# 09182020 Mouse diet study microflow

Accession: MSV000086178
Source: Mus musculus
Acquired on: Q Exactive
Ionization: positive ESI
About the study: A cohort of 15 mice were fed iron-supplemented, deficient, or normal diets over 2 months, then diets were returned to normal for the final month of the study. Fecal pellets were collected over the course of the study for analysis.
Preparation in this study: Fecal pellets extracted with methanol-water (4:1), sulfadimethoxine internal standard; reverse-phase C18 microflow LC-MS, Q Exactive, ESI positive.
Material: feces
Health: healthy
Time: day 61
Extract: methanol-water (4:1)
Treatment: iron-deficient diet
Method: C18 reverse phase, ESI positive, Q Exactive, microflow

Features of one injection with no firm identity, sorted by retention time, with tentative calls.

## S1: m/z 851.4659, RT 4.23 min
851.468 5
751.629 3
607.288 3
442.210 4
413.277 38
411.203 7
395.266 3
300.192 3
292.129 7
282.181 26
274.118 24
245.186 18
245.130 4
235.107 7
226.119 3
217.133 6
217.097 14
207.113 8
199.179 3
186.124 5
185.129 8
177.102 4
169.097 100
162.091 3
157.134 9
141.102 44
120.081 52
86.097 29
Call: Likely formula C43H62N8O10 ([M+H]+, ion C43H63N8O10+). Estimated probability 0.85.
Ranked candidates for C43H62N8O10 [M+H]+: 0.10 CC(C)CC(NC(=O)C(CC(C)C)NC(=O)C(C)NC(=O)C1CCCN1C(=O)C(Cc1ccccc1)NC(=O)CNC(=O)C(CO)NC(=O)C(N)Cc1ccccc1)C(=O)O (in silico); 0.90 not listed

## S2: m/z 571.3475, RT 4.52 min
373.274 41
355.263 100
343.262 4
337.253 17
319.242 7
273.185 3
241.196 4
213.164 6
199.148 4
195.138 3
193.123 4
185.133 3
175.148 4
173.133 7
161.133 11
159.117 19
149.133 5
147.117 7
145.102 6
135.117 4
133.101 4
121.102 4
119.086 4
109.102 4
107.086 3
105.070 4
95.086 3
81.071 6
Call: Likely formula C30H50O10 ([M+H]+, ion C30H51O10+). Much of the strong signal is not assigned to this ion.

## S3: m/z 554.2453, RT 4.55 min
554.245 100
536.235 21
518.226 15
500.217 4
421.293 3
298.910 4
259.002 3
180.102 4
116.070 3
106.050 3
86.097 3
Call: Mass differences fit H2O to 536.235, 2 H2O to 518.226. Low-mass fragments fit 116.070 C5H10NO2+, 106.050 C3H8NO3+, 86.097 C5H12N+. Ranked ion formulas (unconfirmed): C23H40NO14+, score 0.77. Top candidate: [M+H]+ of C23H39NO14.

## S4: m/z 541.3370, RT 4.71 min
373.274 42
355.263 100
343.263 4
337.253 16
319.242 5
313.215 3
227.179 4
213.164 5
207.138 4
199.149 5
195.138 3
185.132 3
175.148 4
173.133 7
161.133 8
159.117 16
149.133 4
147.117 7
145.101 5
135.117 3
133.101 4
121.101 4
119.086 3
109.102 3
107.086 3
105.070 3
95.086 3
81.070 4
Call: Likely formula C29H48O9 ([M+H]+, ion C29H49O9+). Much of the strong signal is not assigned to this ion.

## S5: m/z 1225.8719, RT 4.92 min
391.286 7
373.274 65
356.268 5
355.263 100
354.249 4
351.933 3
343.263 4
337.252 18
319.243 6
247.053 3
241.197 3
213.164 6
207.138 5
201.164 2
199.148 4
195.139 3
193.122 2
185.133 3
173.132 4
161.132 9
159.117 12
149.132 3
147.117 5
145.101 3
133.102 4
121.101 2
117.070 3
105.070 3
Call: Low-mass fragments fit 161.132 C12H17+, 159.117 C12H15+, 147.117 C11H15+.

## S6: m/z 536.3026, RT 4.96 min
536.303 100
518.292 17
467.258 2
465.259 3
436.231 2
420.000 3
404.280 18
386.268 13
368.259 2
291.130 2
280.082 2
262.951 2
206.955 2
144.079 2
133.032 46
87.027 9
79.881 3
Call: Ranked ion formulas (unconfirmed): C27H47NNaO6S+, score 0.09.

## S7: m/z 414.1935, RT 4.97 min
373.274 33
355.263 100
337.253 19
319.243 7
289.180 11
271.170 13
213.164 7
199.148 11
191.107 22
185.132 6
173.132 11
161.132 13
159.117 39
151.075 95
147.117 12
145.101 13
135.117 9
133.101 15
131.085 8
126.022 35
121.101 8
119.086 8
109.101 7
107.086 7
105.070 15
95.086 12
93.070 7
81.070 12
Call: Low-mass fragments fit 159.117 C12H15+, 133.101 C10H13+, 105.070 C8H9+.

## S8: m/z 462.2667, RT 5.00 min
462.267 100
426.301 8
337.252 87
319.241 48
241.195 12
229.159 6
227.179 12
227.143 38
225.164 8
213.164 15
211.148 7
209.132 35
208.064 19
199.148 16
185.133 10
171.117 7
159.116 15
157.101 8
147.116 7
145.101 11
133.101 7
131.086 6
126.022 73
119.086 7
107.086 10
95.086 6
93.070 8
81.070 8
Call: Tentative composition C26H40NO4S+. Estimated probability 0.64.

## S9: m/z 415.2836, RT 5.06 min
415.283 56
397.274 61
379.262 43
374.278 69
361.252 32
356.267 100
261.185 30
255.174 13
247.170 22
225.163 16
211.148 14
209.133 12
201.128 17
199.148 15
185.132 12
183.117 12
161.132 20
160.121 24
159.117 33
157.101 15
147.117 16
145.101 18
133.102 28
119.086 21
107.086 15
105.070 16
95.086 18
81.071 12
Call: Mass differences fit H2O to 397.274, 3 H2O to 361.252. Ion formula C26H39O4+; adduct and structure open. Likely class: Steroids and steroid derivatives. Estimated probability 1.00.

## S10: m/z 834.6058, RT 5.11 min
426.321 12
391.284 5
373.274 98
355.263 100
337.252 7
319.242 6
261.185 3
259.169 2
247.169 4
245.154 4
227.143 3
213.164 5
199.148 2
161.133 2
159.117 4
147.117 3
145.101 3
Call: Tentatively Muricholic acid, CC(CCC(=O)O)C1CCC2C3C(O)C(O)C4CC(O)CCC4(C)C3CCC12C (C24H40O5, [2M+NH4]+). Another ion of the same compound would help confirm this. Estimated probability 0.64.

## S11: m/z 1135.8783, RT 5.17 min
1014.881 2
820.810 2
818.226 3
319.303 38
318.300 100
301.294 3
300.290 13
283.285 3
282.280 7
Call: Tentative composition C69H120N2O8P+. Estimated probability 0.66.

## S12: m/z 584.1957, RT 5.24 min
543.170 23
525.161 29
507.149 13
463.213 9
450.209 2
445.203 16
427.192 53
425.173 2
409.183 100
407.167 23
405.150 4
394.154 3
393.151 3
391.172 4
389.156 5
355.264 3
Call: Not annotated.

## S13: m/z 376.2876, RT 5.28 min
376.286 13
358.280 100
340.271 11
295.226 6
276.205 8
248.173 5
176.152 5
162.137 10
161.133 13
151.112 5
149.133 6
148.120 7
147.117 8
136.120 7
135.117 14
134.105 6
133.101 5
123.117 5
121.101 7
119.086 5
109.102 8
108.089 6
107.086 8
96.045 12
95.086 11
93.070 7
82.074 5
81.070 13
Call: Low-mass fragments fit 161.133 C12H17+, 135.117 C10H15+, 81.070 C6H9+.

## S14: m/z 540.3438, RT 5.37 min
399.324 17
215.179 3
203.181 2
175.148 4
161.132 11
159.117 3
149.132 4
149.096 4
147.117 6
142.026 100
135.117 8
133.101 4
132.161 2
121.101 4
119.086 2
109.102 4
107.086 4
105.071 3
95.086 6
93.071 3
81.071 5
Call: Mass differences fit C2H8NO4P to 399.324. Low-mass fragments fit 161.132 C12H17+, 147.117 C11H15+, 135.117 C10H15+.

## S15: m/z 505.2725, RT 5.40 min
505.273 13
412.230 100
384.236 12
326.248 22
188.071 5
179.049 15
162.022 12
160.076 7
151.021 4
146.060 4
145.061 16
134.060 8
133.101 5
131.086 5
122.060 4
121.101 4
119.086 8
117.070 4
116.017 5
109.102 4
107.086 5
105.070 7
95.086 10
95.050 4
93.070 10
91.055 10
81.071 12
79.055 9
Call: Low-mass fragments fit 145.061 C5H9N2O3+, 95.086 C7H11+, 91.055 C7H7+. Ranked ion formulas (unconfirmed): C27H41N2O5S+, score 0.81.

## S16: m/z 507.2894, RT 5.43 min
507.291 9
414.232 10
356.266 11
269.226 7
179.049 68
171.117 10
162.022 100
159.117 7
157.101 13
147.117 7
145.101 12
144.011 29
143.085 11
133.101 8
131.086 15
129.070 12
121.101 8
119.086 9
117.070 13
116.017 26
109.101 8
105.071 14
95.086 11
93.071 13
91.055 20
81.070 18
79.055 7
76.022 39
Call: Low-mass fragments fit 131.086 C10H11+, 91.055 C7H7+, 81.070 C6H9+.

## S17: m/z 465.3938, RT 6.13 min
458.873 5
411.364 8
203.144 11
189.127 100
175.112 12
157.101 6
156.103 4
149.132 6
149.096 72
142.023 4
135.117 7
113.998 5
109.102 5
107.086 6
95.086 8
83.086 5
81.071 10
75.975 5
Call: Likely formula C29H52O4 ([M+H]+, ion C29H53O4+). Estimated probability 0.76.

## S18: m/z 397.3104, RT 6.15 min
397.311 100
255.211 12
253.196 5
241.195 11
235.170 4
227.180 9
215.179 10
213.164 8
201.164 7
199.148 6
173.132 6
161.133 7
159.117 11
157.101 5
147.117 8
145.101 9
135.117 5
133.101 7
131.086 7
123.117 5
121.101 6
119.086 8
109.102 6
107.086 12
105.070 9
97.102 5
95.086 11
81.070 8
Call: Ion formula C27H41O2+; adduct and structure open. This scan alone may not settle the call. Estimated probability 0.95.

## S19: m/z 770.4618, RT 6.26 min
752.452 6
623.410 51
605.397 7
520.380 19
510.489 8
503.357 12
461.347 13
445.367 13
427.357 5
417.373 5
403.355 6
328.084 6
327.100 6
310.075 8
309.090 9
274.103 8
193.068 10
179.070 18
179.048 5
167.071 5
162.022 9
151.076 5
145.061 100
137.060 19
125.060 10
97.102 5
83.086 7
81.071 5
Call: Low-mass fragments fit 145.061 C5H9N2O3+, 137.060 C8H9O2+, 125.060 C7H9O2+.
